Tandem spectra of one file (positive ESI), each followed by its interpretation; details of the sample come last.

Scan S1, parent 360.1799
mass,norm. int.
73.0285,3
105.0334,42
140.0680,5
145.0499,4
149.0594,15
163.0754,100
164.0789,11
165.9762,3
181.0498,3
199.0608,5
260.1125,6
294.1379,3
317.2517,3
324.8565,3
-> Tentatively Di(propylene glycol) dibenzoate, CC(COCC(C)OC(=O)c1ccccc1)OC(=O)c1ccccc1 (C20H22O5, [M+NH4]+). Class: Benzene and substituted derivatives. Confidence 0.61. It comes off at 0.9 min.
Candidates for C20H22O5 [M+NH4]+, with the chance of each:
  0.61 Di(propylene glycol) dibenzoate, CC(COCC(C)OC(=O)c1ccccc1)OC(=O)c1ccccc1
  0.14 2-(2-benzoyloxypropoxy)propyl benzoate, CC(COC(=O)c1ccccc1)OCC(C)OC(=O)c1ccccc1
  0.06 2-(1-benzoyloxypropan-2-yloxy)propyl benzoate, CC(COC(=O)c1ccccc1)OC(C)COC(=O)c1ccccc1
  0.04 3-(3-benzoyloxypropoxy)propyl benzoate, O=C(OCCCOCCCOC(=O)c1ccccc1)c1ccccc1
  0.15 not listed
Peak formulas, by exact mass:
  199.0608: C9H11O5+ (C11H15N lost)
  163.0754: C10H11O2+ (C10H15NO3 lost)
  149.0594: C9H9O2+
  105.0334: C7H5O+

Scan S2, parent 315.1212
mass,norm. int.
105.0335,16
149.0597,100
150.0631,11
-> Likely Diethylene glycol dibenzoate, O=C(OCCOCCOC(=O)c1ccccc1)c1ccccc1 (C18H18O5, [M+H]+). Confidence 0.84. It comes off at 0.9 min.
Candidates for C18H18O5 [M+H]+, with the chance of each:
  0.84 Diethylene glycol dibenzoate, O=C(OCCOCCOC(=O)c1ccccc1)c1ccccc1
  0.16 not listed
Peak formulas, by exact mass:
  149.0597: C9H9O2+ (*CCOC(=O)c1ccccc1)
  105.0335: C7H5O+ benzoyl

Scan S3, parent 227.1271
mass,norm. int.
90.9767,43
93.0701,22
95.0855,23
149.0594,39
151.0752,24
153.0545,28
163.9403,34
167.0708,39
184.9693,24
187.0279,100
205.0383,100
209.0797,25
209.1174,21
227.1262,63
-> Tentative composition C12H19O4+. A better scan would help confirm this. It comes off at 1.0 min.

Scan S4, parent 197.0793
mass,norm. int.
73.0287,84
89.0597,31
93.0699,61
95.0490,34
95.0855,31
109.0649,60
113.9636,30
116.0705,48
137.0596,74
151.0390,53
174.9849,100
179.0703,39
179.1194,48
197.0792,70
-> Likely formula C8H14O4 ([M+Na]+, ion C8H14NaO4+). A better scan would help confirm this. Confidence 0.72. It comes off at 0.9 min.
Peak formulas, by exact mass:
  197.0792: precursor
  137.0596: C8H9O2+ (H5NaO2 lost)
  109.0649: C7H9O+ (CH5NaO3 lost)
  95.0855: C7H11+ (CH3NaO4 lost)
  95.0490: C6H7O+ (C2H7NaO3 lost)
  93.0699: C7H9+ (CH5NaO4 lost)
  89.0597: C4H9O2+ (C4H5NaO2 lost)
  73.0287: C3H5O2+ (C5H9NaO2 lost)

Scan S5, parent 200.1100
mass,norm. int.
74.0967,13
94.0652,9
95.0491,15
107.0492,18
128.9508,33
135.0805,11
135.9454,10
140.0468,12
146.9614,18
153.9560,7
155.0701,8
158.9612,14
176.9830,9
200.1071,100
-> Small ions: 94.0652 C6H8N+, 74.0967 C4H12N+. It comes off at 1.1 min.

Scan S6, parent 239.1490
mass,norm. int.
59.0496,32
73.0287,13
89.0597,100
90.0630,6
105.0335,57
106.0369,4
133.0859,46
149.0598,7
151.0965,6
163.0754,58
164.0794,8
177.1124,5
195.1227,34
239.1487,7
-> Likely pentaethylene glycol, OCCOCCOCCOCCOCCO or a close isomer (C10H22O6, [M+H]+). Class: Organooxygen compounds. Confidence 0.72. It comes off at 0.9 min.
Candidates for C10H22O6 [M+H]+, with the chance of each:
  0.45 pentaethylene glycol, OCCOCCOCCOCCOCCO
  0.55 not listed
Peak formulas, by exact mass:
  239.1487: precursor
  195.1227: C8H19O5+ (C2H4O lost)
  177.1124: C8H17O4+ (C2H6O2 lost)
  151.0965: C6H15O4+ (C4H8O2 lost)
  133.0859: C6H13O3+ (C4H10O3 lost)
  105.0335: C7H5O+ (C3H18O5 lost)
  89.0597: C4H9O2+ (C6H14O4 lost)
  73.0287: C3H5O2+ (C7H18O4 lost)
  59.0496: C3H7O+ (C7H16O5 lost)

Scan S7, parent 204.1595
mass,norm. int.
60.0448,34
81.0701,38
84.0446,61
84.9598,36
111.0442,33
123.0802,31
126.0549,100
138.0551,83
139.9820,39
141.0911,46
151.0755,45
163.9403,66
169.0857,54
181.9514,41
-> Ion formula C10H22NO3+; adduct and structure open. A better scan would help confirm this. Some main peaks are unassigned, so the spectrum may be mixed. It comes off at 1.1 min.

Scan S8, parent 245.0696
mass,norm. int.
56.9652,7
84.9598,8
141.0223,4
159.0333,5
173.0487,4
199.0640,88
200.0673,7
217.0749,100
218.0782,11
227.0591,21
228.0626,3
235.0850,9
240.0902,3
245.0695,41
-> Likely metal adduct ion. Confidence 0.85. It comes off at 1.0 min.

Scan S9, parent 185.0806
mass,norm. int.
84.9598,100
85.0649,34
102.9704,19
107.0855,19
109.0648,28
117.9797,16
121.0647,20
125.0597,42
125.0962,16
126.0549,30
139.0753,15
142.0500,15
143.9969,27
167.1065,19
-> Likely formula C9H12O4 ([M+H]+, ion C9H13O4+). It comes off at 1.1 min.

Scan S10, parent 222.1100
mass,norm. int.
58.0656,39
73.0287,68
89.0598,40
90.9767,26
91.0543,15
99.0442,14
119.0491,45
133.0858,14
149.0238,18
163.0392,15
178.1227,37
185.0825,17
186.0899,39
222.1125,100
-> Likely formula C12H15NO3 ([M+H]+, ion C12H16NO3+). Confidence 0.85. It comes off at 1.0 min.
Peak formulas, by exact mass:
  222.1125: precursor
  185.0825: C12H11NO+•
  178.1227: C11H16NO+ (CO2 lost)
  163.0392: C9H7O3+ (C3H9N lost)
  149.0238: C8H5O3+ (C4H11N lost)
  119.0491: C8H7O+ (C4H9NO2 lost)
  99.0442: C5H7O2+ (C7H9NO lost)
  91.0543: C7H7+ (C5H9NO3 lost)
  73.0287: C3H5O2+ (C9H11NO lost)
  58.0656: C3H8N+ (C9H8O3 lost)

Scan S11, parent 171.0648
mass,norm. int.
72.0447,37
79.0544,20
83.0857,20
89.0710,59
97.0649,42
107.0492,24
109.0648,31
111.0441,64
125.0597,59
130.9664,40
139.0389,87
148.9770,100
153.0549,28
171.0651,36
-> Likely formula C8H10O4 ([M+H]+, ion C8H11O4+). Confidence 0.97. It comes off at 1.0 min.
Peak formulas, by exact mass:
  171.0651: precursor
  153.0549: C8H9O3+ (H2O lost)
  139.0389: C7H7O3+ (CH4O lost)
  125.0597: C7H9O2+ (CH2O2 lost)
  111.0441: C6H7O2+ (C2H4O2 lost)
  109.0648: C7H9O+ (CH2O3 lost)
  107.0492: C7H7O+ (CH2O2 + H2O lost)
  97.0649: C6H9O+ (C2H2O3 lost)
  83.0857: C6H11+ (C2O4 lost)
  79.0544: C6H7+ (C2H4O4 lost)

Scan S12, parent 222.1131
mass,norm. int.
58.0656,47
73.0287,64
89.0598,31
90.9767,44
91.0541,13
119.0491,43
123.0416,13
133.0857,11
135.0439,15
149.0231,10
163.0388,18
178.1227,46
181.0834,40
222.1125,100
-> Tentative composition C12H16NO3+. Confidence 0.61. It comes off at 1.1 min.
Peak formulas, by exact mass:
  222.1125: precursor
  178.1227: C11H16NO+ (CO2 lost)
  163.0388: C9H7O3+ (C3H9N lost)
  149.0231: C8H5O3+ (C4H11N lost)
  135.0439: C8H7O2+ (C4H9NO lost)
  119.0491: C8H7O+ (C4H9NO2 lost)
  91.0541: C7H7+ (C5H9NO3 lost)
  73.0287: C3H5O2+ (C9H11NO lost)
  58.0656: C3H8N+ (C9H8O3 lost)

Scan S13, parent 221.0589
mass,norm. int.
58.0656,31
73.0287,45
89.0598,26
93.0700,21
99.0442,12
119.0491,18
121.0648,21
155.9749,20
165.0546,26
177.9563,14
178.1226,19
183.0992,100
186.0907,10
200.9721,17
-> Tentative composition C10H10ClN4+. A better scan would help confirm this. Some main peaks are unassigned, so the spectrum may be mixed. It comes off at 1.0 min.

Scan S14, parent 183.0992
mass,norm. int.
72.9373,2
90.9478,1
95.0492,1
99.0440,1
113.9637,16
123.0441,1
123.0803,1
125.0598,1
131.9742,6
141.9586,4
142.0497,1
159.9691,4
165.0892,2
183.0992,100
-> Ion formula C6H11N6O+; adduct and structure open. A better scan would help confirm this. It comes off at 1.1 min.

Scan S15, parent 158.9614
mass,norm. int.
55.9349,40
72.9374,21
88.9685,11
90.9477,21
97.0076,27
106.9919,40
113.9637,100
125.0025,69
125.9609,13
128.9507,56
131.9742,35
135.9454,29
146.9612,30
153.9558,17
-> Likely inorganic or metal-containing ion. Confidence 0.80. It comes off at 1.0 min.

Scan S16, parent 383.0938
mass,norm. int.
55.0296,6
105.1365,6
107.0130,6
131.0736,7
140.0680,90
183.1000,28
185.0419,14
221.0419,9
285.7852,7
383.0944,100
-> Ion formula C15H20NaO10+; adduct and structure open. It comes off at 1.0 min.

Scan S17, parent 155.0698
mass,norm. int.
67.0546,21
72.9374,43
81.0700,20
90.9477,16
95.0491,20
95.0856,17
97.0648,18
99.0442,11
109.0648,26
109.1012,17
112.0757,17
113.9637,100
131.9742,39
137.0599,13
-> Ion formula C8H11O3+; adduct and structure open. Some main peaks are unassigned, so the spectrum may be mixed. It comes off at 1.0 min.

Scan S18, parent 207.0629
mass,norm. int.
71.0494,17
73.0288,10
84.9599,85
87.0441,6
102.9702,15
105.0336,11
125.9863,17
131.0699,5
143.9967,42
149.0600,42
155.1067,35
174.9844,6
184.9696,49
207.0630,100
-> Tentative composition C9H12NaO4+. This ion alone may not settle the call. Some main peaks are unassigned, so the spectrum may be mixed. It comes off at 1.1 min.

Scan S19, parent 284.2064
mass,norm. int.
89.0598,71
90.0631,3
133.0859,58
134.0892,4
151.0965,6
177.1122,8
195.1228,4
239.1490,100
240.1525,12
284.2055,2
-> Tentatively 3,6,9,12,15-Pentaoxaheptadecan-1-ol, CCOCCOCCOCCOCCOCCO (C12H26O6, [M+NH4]+). Class: Organooxygen compounds. Confidence 0.55. It comes off at 1.1 min.
Candidates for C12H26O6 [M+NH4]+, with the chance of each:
  0.55 3,6,9,12,15-Pentaoxaheptadecan-1-ol, CCOCCOCCOCCOCCOCCO
  0.45 not listed
Peak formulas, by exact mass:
  284.2055: precursor
  239.1490: C10H23O6+ (C2H7N lost)
  151.0965: C6H15O4+ (C6H15NO2 lost)
  133.0859: C6H13O3+ (C6H17NO3 lost)
  89.0598: C4H9O2+ (C8H21NO4 lost)

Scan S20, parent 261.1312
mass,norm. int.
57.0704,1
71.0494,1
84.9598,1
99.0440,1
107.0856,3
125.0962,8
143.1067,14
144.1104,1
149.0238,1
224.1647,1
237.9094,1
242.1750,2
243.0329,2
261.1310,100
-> Tentatively pentaethylene glycol, OCCOCCOCCOCCOCCO (C10H22O6, [M+Na]+). This ion alone may not settle the call. Confidence 0.61. It comes off at 0.9 min.
Peak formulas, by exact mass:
  261.1310: precursor
  143.1067: C8H15O2+ (C2H7NaO4 lost)
  125.0962: C8H13O+ (C2H9NaO5 lost)
  107.0856: C8H11+ (C2H11NaO6 lost)
  99.0440: C5H7O2+ (C5H15NaO4 lost)
  71.0494: C4H7O+ (C6H15NaO5 lost)
  57.0704: C4H9+

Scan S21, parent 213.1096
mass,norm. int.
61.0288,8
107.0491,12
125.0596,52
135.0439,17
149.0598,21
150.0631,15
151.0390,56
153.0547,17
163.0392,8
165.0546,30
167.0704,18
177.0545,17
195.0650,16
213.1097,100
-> Tentative composition C9H18NaO4+. This spectrum alone may not be enough to confirm it. Some main peaks are unassigned, so the spectrum may be mixed. It comes off at 1.0 min.

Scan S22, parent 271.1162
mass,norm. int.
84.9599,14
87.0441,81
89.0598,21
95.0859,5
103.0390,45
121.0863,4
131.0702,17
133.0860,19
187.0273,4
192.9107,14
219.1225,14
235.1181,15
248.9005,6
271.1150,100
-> Likely magnesium adduct ion: MgC13H20O3Na+. Confidence 0.53. It comes off at 1.0 min.

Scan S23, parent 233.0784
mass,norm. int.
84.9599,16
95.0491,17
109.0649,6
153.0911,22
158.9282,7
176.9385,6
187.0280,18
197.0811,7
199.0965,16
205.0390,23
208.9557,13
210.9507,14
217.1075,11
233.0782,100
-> Tentative composition C11H14NaO4+. A better scan would help confirm this. It comes off at 1.0 min.

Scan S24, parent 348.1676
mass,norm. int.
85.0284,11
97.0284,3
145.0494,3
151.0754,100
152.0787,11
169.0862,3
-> Small ions: 85.0284 C4H5O2+. It comes off at 1.0 min.

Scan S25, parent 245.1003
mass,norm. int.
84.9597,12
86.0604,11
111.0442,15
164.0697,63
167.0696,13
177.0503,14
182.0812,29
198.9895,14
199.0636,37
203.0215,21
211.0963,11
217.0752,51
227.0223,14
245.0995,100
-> Tentative composition C9H18NaO6+. A better scan would help confirm this. Some main peaks are unassigned, so the spectrum may be mixed. It comes off at 0.9 min.

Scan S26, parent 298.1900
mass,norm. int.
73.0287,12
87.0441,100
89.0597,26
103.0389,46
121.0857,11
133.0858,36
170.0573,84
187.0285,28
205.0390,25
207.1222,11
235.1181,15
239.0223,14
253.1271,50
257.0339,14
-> Small ions: 121.0857 C5H13O3+, 89.0597 C4H9O2+, 87.0441 C4H7O2+, 73.0287 C3H5O2+. It comes off at 1.0 min.

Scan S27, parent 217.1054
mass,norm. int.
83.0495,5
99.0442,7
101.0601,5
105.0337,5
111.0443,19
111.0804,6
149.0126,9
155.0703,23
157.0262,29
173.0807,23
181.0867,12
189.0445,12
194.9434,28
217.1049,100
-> Tentative composition C9H14N4NaO+. It comes off at 0.9 min.

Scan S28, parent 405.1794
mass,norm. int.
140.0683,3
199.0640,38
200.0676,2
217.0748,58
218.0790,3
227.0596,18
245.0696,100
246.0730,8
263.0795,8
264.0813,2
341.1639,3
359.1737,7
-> Tentative formulas, best first: C16H29N4O6S+, score 0.09. It comes off at 1.0 min.

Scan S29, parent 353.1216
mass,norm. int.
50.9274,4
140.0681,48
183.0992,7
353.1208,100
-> Tentative composition C15H22NaO8+. A better scan would help confirm this. It comes off at 1.0 min.

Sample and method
Species: Homo sapiens
MS platform: Q Exactive
Sample: extract: ethanol-water (9:1); material: oral cavity swab; time: day 1; method: C18 reverse phase, positive ESI, Q Exactive
